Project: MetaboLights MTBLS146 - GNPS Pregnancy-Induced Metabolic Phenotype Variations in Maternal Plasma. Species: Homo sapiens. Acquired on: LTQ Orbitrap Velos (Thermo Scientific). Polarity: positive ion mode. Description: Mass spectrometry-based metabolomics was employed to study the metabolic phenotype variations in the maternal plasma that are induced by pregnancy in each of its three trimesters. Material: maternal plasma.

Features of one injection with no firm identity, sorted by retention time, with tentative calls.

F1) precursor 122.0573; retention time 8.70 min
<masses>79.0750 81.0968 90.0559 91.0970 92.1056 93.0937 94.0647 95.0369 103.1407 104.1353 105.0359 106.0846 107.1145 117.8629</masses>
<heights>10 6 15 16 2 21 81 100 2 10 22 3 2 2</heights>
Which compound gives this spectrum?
Ion formula probably C5H9NNaO+. Another ion of the same compound would help confirm this. Much of the strong signal is not assigned to this ion.

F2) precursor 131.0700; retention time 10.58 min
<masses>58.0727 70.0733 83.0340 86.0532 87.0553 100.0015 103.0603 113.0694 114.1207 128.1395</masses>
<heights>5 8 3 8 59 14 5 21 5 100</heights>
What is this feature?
Ion formula probably C6H11O3+. Much of the strong signal is not assigned to this ion.

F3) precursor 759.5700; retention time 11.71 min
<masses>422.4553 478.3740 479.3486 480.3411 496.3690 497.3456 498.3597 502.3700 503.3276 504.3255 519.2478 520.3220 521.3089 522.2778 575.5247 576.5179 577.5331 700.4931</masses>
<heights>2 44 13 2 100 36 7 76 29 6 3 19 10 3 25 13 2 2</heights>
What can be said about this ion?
Ion formula probably C42H81NO8P+. The selected precursor is its M+1 isotope peak.

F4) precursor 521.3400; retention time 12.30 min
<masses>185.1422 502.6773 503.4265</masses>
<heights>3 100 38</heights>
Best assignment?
Ion formula probably C26H51NO7P+. The selected precursor is its M+1 isotope peak.

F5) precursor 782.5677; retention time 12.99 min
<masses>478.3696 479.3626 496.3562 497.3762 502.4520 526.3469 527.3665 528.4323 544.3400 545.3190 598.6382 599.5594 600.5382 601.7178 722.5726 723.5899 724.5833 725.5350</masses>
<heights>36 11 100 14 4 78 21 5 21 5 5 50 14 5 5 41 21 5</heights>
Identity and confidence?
Tentatively the lipid PC 36:4 (C44H80NO8P, [M+H]+). A better scan would help confirm this.
Peaks:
- m/z 496.3562 C28H51NO4P+
- m/z 497.3762 C29H54O4P+
- m/z 526.3469 C25H53NO8P+
- m/z 527.3665 C26H56O8P+
- m/z 544.3400 C28H51NO7P+
- m/z 545.3190 C28H50O8P+
- m/z 599.5594 C37H75O5+ (C7H6NO3P lost)
- m/z 600.5382 C39H70NO3+ (C5H11O5P lost)

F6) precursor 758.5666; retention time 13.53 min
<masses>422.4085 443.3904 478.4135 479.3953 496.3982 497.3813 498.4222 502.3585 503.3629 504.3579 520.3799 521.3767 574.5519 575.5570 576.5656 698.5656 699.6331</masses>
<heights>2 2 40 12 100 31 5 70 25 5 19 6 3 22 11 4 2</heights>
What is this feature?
Ion formula probably C42H81NO8P+. A better scan would help confirm this.

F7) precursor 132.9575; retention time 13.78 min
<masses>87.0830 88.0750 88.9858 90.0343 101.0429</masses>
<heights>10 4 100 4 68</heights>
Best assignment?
Reads as inorganic or metal-containing ion. A better scan would help confirm this.
